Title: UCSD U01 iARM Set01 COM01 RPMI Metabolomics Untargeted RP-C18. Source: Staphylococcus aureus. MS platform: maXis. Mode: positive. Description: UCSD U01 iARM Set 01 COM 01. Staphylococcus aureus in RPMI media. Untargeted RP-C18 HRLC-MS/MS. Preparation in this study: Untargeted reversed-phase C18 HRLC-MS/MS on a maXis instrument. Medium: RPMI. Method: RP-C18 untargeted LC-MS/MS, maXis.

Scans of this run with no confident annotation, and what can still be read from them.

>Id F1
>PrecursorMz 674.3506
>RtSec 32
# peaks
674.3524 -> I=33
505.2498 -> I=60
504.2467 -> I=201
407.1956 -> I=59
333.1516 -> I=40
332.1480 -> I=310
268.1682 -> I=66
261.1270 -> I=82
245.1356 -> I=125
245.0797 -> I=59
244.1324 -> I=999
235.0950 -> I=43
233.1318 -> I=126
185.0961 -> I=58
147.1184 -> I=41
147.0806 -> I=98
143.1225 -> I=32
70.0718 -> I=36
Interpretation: C32H48N7O9+; most likely C32H47N7O9 as [M+H]+. No structure assigned. Confidence 0.73.

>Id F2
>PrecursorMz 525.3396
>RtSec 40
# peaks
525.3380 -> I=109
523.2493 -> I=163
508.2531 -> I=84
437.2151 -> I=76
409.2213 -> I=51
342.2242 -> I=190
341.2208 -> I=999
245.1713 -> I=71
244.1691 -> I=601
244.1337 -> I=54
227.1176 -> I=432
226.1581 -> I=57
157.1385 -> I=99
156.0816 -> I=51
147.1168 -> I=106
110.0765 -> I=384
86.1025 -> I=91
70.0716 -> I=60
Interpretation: Best ion formula, uncertain: C25H45N6O6+. Confidence 0.51.

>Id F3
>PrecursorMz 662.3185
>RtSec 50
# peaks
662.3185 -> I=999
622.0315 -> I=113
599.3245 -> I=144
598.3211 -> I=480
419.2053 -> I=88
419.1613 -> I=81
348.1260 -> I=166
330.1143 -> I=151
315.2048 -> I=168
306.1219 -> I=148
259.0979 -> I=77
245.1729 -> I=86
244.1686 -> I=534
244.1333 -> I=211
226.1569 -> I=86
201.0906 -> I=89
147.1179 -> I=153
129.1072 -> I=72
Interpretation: C27H48N7O10S+; most likely C27H47N7O10S as [M+H]+. No structure assigned. A better scan would help confirm this. Confidence 0.73.
Ranked candidates for C27H47N7O10S [M+H]+: CC(NC(=O)C(N)CCC(=O)O)C(=O)NC(CCS(C)=O)C(=O)NC(C)C(=O)N1CCCC1C(=O)NC(CCCCN)C(=O)O (in silico) (13%); none of these (87%)

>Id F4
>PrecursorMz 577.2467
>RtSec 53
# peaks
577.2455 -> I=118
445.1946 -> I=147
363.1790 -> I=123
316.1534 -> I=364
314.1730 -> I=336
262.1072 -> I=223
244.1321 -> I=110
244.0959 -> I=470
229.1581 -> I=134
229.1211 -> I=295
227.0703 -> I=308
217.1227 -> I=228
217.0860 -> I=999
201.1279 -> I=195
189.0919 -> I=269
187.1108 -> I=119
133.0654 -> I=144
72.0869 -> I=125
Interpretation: C22H37N6O12+; most likely C22H36N6O12 as [M+H]+. No structure assigned. A better scan would help confirm this. Confidence 0.84.

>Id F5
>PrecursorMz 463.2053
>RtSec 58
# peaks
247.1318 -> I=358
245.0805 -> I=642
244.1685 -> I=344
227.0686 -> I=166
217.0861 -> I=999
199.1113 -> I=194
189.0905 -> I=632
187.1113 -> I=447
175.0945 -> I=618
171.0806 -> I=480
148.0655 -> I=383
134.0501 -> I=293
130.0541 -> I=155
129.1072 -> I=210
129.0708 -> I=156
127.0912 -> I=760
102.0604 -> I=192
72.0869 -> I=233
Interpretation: C18H31N4O10+; most likely C18H30N4O10 as [M+H]+. No structure assigned. Class: Polypeptides. Confidence 0.90.
Ranked candidates for C18H30N4O10 [M+H]+: CC(C)C(NC(=O)C(CC(=O)O)NC(=O)C(N)C(C)O)C(=O)NC(CCC(=O)O)C(=O)O (in silico) (10%); none of these (90%)

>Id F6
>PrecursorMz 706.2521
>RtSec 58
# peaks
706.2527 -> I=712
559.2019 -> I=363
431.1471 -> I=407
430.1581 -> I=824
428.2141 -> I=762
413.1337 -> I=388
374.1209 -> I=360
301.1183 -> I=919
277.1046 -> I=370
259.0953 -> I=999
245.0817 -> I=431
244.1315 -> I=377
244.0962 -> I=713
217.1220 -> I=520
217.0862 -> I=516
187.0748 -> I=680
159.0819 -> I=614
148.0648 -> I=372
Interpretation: Formula candidates: C37H40NO13+, score 0.12.

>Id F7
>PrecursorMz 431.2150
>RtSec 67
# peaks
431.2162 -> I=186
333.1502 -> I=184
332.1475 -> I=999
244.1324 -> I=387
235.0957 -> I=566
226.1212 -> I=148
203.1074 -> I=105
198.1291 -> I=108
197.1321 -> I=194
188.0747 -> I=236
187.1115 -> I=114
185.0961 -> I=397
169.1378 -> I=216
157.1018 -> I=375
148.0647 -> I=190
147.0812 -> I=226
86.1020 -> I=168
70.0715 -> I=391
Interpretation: C18H31N4O8+; most likely C18H30N4O8 as [M+H]+. No structure assigned. Confidence 0.79.
Ranked candidates for C18H30N4O8 [M+H]+: CC(C)C(N)C(=O)N1CCCC1C(=O)NC(CO)C(=O)NC(CCC(=O)O)C(=O)O (in silico) (10%); none of these (90%)

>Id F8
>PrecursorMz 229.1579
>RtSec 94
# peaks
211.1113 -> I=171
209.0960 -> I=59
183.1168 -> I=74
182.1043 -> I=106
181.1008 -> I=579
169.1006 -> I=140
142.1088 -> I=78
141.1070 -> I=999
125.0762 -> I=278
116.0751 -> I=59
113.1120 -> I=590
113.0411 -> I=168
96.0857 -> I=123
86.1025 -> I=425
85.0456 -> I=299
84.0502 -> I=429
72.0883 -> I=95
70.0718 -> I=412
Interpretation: Best ion formula, uncertain: C11H21N2O3+. This spectrum alone may not be enough to confirm it. Some main peaks are unassigned, so the spectrum may be mixed.

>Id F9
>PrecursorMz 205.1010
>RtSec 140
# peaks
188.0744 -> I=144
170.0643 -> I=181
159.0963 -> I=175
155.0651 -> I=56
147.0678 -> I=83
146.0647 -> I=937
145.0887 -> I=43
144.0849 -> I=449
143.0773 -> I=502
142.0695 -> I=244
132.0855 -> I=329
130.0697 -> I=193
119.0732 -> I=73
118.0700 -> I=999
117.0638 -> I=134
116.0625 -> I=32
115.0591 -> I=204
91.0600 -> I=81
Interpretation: Neutral losses: NH3 to 188.0744, H2O + NH3 to 170.0643, CH2O2 to 159.0963, C2H5NO2 to 130.0697. Formula candidates: C8H17N2O2S+, score 0.89. The first would be C8H16N2O2S as [M+H]+.

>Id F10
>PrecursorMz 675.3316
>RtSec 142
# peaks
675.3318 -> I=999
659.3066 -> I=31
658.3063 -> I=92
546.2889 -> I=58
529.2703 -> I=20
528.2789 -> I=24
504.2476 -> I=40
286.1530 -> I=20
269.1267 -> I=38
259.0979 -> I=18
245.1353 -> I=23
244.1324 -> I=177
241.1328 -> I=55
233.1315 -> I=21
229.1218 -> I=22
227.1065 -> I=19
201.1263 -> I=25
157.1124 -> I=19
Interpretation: Neutral losses: NH3 to 658.3063, C5H7NO3 to 546.2889, C6H10O4 to 529.2703. Best ion formula, uncertain: C27H47N8O12+. A better scan would help confirm this. Confidence 0.65.
Ranked candidates for C27H46N8O12 [M+H]+: CC(C)CC(NC(=O)C(CCC(=O)O)NC(=O)C(N)CCCN=C(N)N)C(=O)NC(CCC(=O)O)C(=O)NC(CCC(=O)O)C(=O)O (10%); CCC(C)C(NC(=O)C(CCC(=O)O)NC(=O)C(N)CCCNC(=N)N)C(=O)NC(CCC(=O)O)C(=O)NC(CCC(=O)O)C(=O)O (in silico) (3%); none of these (87%)

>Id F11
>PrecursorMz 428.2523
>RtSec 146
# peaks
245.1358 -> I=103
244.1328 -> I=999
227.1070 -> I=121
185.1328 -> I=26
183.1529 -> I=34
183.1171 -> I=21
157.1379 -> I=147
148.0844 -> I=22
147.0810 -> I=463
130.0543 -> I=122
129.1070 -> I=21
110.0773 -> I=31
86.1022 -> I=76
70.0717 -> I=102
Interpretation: Best ion formula, uncertain: C19H34N5O6+. Confidence 0.62.
Ranked candidates for C19H33N5O6 [M+H]+: CCC(C)C(NC(=O)C(C)N)C(=O)N1CCCC1C(=O)NC(CCC(N)=O)C(=O)O (in silico) (9%); CC(C)CC(NC(=O)C(C)N)C(=O)N1CCCC1C(=O)NC(CCC(N)=O)C(=O)O (in silico) (4%); none of these (87%)

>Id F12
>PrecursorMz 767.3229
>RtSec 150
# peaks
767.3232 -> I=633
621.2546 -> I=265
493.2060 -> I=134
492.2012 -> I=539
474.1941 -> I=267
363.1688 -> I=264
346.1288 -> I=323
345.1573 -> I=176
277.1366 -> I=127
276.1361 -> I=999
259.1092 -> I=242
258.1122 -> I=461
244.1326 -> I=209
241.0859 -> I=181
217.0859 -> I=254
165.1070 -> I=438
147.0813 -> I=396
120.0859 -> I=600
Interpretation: [M+H]+ of C32H46N8O14; a weak lead is NC(=O)CCC(NC(=O)C(CCC(=O)O)NC(=O)C(CCC(=O)O)NC(=O)C(CO)NC(=O)C(CCC(N)=O)NC(=O)C(N)Cc1ccccc1)C(=O)O or something close to it. Confidence 0.52.
Ranked candidates for C32H46N8O14 [M+H]+: NC(=O)CCC(NC(=O)C(CCC(=O)O)NC(=O)C(CCC(=O)O)NC(=O)C(CO)NC(=O)C(CCC(N)=O)NC(=O)C(N)Cc1ccccc1)C(=O)O (28%); none of these (72%)

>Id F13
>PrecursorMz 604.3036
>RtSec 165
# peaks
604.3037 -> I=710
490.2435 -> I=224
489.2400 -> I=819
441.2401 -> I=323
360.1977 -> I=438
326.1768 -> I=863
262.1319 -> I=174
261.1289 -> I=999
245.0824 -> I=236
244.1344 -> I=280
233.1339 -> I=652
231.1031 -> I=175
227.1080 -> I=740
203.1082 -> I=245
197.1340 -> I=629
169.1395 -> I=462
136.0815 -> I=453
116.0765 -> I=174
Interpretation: [M+H]+ of C29H41N5O9; a weak lead is beta-casochemotide-1, CC(C)C(NC(=O)C1CCCN1C(=O)C(N)Cc1ccc(O)cc1)C(=O)NC(CCC(=O)O)C(=O)N1CCCC1C(=O)O or something close to it. A better scan would help confirm this. Confidence 0.58.
Ranked candidates for C29H41N5O9 [M+H]+: beta-casochemotide-1, CC(C)C(NC(=O)C1CCCN1C(=O)C(N)Cc1ccc(O)cc1)C(=O)NC(CCC(=O)O)C(=O)N1CCCC1C(=O)O (58%); none of these (42%)

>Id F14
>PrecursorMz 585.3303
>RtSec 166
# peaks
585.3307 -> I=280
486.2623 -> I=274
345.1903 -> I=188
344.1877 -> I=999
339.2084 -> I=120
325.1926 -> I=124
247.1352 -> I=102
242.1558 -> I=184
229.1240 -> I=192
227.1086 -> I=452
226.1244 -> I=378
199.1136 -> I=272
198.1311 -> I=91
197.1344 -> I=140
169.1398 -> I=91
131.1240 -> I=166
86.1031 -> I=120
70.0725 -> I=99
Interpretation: C26H45N6O9+; most likely C26H44N6O9 as [M+H]+. No structure assigned. Confidence 0.71.

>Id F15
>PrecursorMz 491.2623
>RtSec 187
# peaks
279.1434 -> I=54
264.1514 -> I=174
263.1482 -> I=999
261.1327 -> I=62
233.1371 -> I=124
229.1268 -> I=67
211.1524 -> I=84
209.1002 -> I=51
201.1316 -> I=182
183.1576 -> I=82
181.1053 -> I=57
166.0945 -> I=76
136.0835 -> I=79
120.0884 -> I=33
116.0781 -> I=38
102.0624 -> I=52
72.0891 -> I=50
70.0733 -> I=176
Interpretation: No confident match or formula.
